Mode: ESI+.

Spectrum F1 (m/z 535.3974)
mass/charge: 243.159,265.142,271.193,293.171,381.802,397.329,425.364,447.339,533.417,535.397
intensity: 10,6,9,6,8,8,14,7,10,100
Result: Composition C30H56NaO6+; not identified further. This scan alone may not settle the call. It comes off at 661 s.

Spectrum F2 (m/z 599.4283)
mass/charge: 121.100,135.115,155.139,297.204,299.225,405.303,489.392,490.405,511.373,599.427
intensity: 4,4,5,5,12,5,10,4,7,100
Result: Composition C35H60NaO6+; not identified further. This scan alone may not settle the call. It comes off at 661 s.

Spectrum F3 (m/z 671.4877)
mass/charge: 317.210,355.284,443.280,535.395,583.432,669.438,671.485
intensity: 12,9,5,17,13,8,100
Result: Tentative composition C39H68NaO7+. This scan alone may not settle the call. It comes off at 663 s.
Peak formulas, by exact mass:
  671.485 C39H68NaO7+ precursor
  535.395 C30H56NaO6+
  355.284 C21H39O4+
  317.210 C20H29O3+
Candidates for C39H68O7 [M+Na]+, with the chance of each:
  0.15 Uvaricin, CCCCCCCCCCC(OC(C)=O)C1CCC(C2CCC(C(O)CCCCCCCCCCCCC3=CC(C)OC3=O)O2)O1
  0.04 CCCCCCCCCCCCC(OC(C)=O)C1CCC(C(CCCCCCCCCCCCC2=CC(C)OC2=O)OC(C)=O)O1
  0.81 something else

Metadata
Source given for the study: food metagenome
MS platform: maXis
Preparation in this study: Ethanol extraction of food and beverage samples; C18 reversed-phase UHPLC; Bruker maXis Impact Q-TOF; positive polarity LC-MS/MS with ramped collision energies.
Material: food and beverage
Extract: ethanol
Method: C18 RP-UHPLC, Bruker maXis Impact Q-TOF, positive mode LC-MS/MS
Study: Global Foodomics dataset 3500
